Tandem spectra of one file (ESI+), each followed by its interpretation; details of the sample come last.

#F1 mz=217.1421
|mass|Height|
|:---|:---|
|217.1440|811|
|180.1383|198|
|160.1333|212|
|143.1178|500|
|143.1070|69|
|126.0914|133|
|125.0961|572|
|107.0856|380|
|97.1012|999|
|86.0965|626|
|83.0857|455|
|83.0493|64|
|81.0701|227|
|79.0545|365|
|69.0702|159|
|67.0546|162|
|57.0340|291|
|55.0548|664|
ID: Low-mass fragments fit 97.1012 C7H13+, 86.0965 C5H12N+, 55.0548 C4H7+. No formula scored well. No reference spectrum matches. Retention 2.3 min.

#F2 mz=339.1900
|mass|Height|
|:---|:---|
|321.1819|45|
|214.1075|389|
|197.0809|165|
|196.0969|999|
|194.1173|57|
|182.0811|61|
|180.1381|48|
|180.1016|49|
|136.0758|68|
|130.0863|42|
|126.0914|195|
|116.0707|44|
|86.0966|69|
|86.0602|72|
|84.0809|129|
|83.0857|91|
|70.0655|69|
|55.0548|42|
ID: Low-mass fragments fit 86.0602 C4H8NO+, 84.0809 C5H10N+, 83.0857 C6H11+. Formula candidates: C17H27N2O5+ (score 0.76, explains 97%). The first would be C17H26N2O5 as [M+H]+. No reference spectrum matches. Retention 2.3 min.

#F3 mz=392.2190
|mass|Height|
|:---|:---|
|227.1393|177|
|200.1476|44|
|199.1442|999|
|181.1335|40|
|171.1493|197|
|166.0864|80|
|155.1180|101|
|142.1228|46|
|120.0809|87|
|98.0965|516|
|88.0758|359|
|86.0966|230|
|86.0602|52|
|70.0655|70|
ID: Best ion formula, uncertain: C20H30N3O5+. Estimated probability 0.62. Retention 2.3 min.

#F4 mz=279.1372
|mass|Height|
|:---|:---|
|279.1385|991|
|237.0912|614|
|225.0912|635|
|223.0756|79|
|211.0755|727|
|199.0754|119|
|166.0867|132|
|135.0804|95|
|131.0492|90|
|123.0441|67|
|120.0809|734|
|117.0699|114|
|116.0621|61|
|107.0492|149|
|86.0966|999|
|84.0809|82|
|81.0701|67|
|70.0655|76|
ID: Precursor loses C3H6 to 237.0912, C5H8 to 211.0755. Low-mass fragments fit 120.0809 C8H10N+, 117.0699 C9H9+, 86.0966 C5H12N+. Formula candidates: C11H23N2O4S+ (score 0.87, explains 97%). The first would be C11H22N2O4S as [M+H]+. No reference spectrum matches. Retention 2.3 min.

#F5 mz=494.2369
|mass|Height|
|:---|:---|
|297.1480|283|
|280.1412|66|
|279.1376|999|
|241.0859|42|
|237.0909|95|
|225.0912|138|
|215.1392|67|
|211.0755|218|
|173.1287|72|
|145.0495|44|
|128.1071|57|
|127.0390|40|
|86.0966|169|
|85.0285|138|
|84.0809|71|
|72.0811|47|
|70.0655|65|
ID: Likely formula C25H32O9 ([M+NH4]+, ion C25H36NO9+). Much of the strong signal is not assigned to this ion. Retention 2.3 min.

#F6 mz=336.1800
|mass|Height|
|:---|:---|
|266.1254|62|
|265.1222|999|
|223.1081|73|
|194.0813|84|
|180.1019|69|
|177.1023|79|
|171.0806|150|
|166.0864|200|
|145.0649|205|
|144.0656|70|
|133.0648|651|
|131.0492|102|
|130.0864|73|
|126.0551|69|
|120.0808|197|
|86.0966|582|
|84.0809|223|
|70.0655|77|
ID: Likely formula C18H25NO5 ([M+H]+, ion C18H26NO5+). Likely class: Phenols. This scan alone may not settle the call. Estimated probability 0.79. Retention 2.4 min.

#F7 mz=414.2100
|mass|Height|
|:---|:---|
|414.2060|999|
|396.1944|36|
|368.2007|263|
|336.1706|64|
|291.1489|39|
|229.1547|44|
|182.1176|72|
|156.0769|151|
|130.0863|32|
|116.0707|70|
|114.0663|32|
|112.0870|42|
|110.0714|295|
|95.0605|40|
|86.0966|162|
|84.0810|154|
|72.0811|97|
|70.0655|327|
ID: Low-mass fragments fit 86.0966 C5H12N+, 84.0810 C5H10N+, 70.0655 C4H8N+. No formula scored well. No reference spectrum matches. Retention 2.4 min.

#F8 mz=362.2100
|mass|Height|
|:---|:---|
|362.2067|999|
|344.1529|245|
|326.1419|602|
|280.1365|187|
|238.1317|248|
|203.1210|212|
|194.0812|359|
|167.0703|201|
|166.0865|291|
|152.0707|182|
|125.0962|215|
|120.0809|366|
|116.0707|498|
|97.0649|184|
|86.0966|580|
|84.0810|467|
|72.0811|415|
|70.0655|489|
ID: Low-mass fragments fit 116.0707 C5H10NO2+, 86.0966 C5H12N+, 70.0655 C4H8N+. No formula scored well. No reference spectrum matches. Retention 2.4 min.

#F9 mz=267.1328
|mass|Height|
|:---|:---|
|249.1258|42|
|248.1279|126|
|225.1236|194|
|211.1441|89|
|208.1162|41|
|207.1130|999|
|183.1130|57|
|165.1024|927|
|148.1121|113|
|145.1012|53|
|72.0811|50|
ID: Precursor loses C2H2O to 225.1236, C2H4O2 to 207.1130. Likely formula C13H18N2O4 ([M+H]+, ion C13H19N2O4+). Estimated probability 0.86. Retention 2.4 min.

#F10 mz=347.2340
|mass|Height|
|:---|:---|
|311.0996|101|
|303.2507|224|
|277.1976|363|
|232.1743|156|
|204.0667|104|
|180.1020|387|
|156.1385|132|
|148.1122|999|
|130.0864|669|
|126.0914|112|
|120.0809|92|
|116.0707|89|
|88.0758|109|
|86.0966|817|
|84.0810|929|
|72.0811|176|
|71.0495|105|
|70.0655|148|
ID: Low-mass fragments fit 148.1122 C10H14N+, 86.0966 C5H12N+, 84.0810 C5H10N+. Formula candidates: C20H31N2O3+ (score 0.57, explains 82%). The first would be C20H30N2O3 as [M+H]+. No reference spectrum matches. Retention 2.4 min.

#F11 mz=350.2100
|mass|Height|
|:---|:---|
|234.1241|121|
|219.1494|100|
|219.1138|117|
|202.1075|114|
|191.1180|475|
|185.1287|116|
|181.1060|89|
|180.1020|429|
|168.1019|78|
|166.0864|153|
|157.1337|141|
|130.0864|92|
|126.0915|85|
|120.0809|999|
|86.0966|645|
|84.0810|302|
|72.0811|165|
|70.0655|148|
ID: Tentatively Ala-Phe-Ile, CCC(C)C(NC(=O)C(Cc1ccccc1)NC(=O)C(C)N)C(=O)O or a related isomer (C18H27N3O4, [M+H]+). Estimated probability 0.51. Retention 2.4 min.
Structure candidates for C18H27N3O4 [M+H]+, most likely first: Ala-Phe-Leu, CC(C)CC(NC(=O)C(Cc1ccccc1)NC(=O)C(C)N)C(=O)O (0.16) | Ala-Phe-Ile, CCC(C)C(NC(=O)C(Cc1ccccc1)NC(=O)C(C)N)C(=O)O (0.12) | other (0.72)

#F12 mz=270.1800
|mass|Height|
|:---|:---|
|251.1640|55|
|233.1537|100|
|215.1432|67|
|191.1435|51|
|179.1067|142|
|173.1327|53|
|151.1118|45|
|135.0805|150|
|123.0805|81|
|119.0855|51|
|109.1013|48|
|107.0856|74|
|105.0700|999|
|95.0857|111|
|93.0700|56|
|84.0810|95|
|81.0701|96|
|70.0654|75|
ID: Low-mass fragments fit 105.0700 C8H9+, 95.0857 C7H11+, 81.0701 C6H9+. Formula candidates: C13H24N3O3+ (score 0.65, explains 93%). The first would be C13H23N3O3 as [M+H]+. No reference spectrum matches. Retention 2.4 min.

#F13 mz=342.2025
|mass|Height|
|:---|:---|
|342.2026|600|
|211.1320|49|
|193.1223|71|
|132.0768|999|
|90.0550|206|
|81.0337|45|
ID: Likely formula C16H27N3O5 ([M+H]+, ion C16H28N3O5+). Estimated probability 0.89. Retention 2.4 min.

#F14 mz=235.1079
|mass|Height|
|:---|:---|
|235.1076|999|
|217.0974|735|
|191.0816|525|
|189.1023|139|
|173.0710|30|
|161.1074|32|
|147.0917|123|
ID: Precursor loses H2O to 217.0974, CH2O2 to 189.1023. [M+H]+ of C12H14N2O3; best candidate, uncertain: 4-(2-hydroxyethyl)-6,7-dimethyl-1H-quinoxaline-2,3-dione, Cc1cc2[nH]c(=O)c(=O)n(CCO)c2cc1C. Estimated probability 0.56. Retention 2.4 min.
Structure candidates for C12H14N2O3 [M+H]+, most likely first: 4-(2-hydroxyethyl)-6,7-dimethyl-1H-quinoxaline-2,3-dione, Cc1cc2[nH]c(=O)c(=O)n(CCO)c2cc1C (0.56) | other (0.44)

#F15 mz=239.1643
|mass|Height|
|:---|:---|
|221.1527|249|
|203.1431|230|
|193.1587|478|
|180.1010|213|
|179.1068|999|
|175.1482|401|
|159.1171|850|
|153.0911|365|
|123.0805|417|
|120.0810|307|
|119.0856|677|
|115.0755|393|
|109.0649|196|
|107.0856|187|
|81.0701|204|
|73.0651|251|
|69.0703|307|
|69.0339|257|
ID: Precursor loses 2 H2O to 203.1431, CH2O2 to 193.1587, CH2O2 + H2O to 175.1482. Low-mass fragments fit 119.0856 C9H11+, 69.0703 C5H9+, 69.0339 C4H5O+. No formula scored well. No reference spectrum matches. Retention 2.4 min.

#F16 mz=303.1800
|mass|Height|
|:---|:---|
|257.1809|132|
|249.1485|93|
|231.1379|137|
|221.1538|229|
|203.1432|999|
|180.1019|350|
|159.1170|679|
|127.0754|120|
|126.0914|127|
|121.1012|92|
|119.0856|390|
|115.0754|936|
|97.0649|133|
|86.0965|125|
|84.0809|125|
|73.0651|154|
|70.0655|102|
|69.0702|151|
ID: Low-mass fragments fit 86.0965 C5H12N+, 73.0651 C4H9O+, 69.0702 C5H9+. No formula scored well. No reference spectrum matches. Retention 2.4 min.

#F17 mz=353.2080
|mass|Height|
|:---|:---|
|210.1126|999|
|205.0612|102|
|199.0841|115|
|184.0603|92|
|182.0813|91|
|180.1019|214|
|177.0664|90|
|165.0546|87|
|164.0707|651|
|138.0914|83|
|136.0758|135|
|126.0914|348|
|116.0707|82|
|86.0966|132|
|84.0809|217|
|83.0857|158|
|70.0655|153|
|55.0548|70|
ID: Best ion formula, uncertain: C18H29N2O5+. This scan alone may not settle the call. Estimated probability 0.60. Retention 2.5 min.

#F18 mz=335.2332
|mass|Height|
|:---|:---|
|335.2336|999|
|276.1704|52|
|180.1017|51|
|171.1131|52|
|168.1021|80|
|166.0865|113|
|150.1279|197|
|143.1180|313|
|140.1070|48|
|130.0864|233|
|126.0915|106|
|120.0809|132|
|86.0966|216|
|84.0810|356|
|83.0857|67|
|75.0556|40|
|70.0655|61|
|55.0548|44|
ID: Best ion formula, uncertain: C19H31N2O3+. Estimated probability 0.61. Retention 2.5 min.

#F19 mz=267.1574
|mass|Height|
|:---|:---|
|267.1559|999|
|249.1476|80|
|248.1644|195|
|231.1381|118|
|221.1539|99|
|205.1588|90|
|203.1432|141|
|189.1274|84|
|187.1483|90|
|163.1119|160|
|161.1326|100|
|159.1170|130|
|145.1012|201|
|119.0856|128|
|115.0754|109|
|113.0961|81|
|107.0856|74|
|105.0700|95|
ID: Precursor loses H2O to 249.1476. Low-mass fragments fit 159.1170 C12H15+, 145.1012 C11H13+, 119.0856 C9H11+. No formula scored well. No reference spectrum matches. Retention 2.5 min.

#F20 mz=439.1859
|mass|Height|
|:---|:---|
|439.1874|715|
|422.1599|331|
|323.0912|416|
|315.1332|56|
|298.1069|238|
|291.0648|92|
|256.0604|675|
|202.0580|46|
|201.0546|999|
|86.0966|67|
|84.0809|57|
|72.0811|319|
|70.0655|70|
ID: Precursor loses NH3 to 422.1599. Likely formula C24H26N2O6 ([M+H]+, ion C24H27N2O6+). Estimated probability 0.87. Retention 2.5 min.

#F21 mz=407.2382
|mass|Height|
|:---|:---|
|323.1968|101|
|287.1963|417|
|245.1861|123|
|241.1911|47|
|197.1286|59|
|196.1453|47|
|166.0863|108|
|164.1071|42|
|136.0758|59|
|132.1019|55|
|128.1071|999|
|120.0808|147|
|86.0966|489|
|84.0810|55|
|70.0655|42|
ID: Precursor loses C6H10O5 to 245.1861. Low-mass fragments fit 120.0808 C8H10N+, 86.0966 C5H12N+, 84.0810 C5H10N+. Formula candidates: C18H35N2O8+ (score 0.22, explains 100%). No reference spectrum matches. Retention 2.5 min.

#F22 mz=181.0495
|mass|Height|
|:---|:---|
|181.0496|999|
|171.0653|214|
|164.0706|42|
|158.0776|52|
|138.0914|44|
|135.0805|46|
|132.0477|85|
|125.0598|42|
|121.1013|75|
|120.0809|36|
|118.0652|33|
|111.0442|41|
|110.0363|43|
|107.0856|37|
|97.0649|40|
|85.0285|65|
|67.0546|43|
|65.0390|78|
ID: Low-mass fragments fit 85.0285 C4H5O2+, 67.0546 C5H7+, 65.0390 C5H5+. No formula scored well. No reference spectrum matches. Retention 2.5 min.

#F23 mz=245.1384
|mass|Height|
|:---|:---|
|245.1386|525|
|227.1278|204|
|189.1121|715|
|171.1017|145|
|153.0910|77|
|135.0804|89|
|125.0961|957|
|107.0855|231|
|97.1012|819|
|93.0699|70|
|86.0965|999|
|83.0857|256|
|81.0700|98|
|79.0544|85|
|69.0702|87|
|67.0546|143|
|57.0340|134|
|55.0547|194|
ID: Precursor loses H2O to 227.1278, C6H10O5 to 83.0857. Low-mass fragments fit 97.1012 C7H13+, 86.0965 C5H12N+, 83.0857 C6H11+. No formula scored well. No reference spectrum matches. Retention 2.5 min.

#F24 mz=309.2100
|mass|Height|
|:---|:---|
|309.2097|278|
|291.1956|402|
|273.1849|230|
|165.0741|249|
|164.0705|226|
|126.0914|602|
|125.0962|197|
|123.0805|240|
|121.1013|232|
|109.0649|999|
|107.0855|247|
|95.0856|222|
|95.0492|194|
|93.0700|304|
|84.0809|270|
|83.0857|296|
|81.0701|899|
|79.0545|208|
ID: Low-mass fragments fit 93.0700 C7H9+, 83.0857 C6H11+, 81.0701 C6H9+. No formula scored well. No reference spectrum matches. Retention 2.5 min.

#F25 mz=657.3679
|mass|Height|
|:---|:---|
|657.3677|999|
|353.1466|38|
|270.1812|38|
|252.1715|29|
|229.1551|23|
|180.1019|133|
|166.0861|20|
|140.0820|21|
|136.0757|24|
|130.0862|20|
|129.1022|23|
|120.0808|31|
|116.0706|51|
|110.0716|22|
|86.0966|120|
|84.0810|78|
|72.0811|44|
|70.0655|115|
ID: Low-mass fragments fit 86.0966 C5H12N+, 84.0810 C5H10N+, 70.0655 C4H8N+. No formula scored well. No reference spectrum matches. Retention 2.5 min.

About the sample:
Source: Homo sapiens
Acquired on: Q Exactive
Preparation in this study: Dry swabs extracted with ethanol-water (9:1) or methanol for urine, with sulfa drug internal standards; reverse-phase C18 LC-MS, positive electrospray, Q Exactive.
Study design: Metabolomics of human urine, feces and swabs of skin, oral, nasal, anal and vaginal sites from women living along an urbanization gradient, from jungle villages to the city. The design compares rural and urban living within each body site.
Sample metadata: material: feces; method: C18 positive ESI, Q Exactive; extract: ethanol-water (9:1); clinical group: healthy
Title: Amerindians UrbanizationGradient
Tags: feces, urine, skin, urban
